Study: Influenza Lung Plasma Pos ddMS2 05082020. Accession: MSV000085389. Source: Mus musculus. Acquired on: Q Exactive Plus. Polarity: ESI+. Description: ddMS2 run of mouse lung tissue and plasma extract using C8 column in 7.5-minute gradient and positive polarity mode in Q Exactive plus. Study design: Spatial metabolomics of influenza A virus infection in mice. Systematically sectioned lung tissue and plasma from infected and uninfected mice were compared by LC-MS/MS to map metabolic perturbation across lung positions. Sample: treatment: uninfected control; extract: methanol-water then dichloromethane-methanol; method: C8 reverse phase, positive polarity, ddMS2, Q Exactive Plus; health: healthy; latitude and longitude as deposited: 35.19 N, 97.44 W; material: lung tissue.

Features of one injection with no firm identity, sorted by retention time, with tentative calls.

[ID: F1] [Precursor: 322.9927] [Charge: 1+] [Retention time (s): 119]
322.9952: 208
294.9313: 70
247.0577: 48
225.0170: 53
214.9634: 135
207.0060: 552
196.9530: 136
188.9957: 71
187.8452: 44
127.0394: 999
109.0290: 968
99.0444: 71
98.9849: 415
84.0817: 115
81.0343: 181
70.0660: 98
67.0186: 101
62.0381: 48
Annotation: By mass alone: 84.0817 C5H10N+, 81.0343 C5H5O+, 70.0660 C4H8N+, 67.0186 C4H3O+.

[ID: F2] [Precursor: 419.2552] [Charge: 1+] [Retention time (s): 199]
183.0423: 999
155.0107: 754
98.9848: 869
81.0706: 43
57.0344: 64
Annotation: Ion formula probably C21H40O6P+. Another ion of the same compound would help confirm this. Confidence 0.88.
Fragment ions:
  183.0423 C5H12O5P+
  155.0107 C3H8O5P+
  98.9848 H4O4P+
  81.0706 C6H9+
  57.0344 C3H5O+

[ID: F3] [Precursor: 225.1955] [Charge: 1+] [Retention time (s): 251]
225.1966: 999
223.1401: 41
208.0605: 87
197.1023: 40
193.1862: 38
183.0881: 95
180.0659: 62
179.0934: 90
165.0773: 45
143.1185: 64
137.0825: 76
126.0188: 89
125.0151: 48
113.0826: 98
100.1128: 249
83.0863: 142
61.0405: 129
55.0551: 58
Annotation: Best structure, with high confidence: Dicyclohexylurea, O=C(NC1CCCCC1)NC1CCCCC1 (C13H24N2O, [M+H]+).

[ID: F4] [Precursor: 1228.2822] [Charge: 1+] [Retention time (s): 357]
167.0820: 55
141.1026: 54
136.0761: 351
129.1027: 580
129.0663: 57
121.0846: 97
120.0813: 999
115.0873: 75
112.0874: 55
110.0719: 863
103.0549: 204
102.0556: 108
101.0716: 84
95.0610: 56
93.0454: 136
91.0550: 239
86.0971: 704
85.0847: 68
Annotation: By mass alone: 129.0663 C5H9N2O2+, 120.0813 C8H10N+, 115.0873 C5H11N2O+, 112.0874 C5H10N3+, 110.0719 C5H8N3+, 103.0549 C8H7+, 102.0556 C4H8NO2+, 101.0716 C4H9N2O+, 95.0610 C5H7N2+, 93.0454 C5H5N2+, 91.0550 C7H7+, 86.0971 C5H12N+.

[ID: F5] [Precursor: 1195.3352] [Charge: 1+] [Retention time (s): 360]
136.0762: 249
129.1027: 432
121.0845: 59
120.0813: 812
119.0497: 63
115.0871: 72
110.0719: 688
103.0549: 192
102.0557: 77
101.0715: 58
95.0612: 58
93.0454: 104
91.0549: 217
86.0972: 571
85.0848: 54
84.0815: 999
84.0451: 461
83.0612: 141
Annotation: By mass alone: 120.0813 C8H10N+, 115.0871 C5H11N2O+, 110.0719 C5H8N3+, 103.0549 C8H7+, 102.0557 C4H8NO2+, 101.0715 C4H9N2O+, 95.0612 C5H7N2+, 93.0454 C5H5N2+, 91.0549 C7H7+, 86.0972 C5H12N+, 84.0815 C5H10N+, 84.0451 C4H6NO+, 83.0612 C4H7N2+.
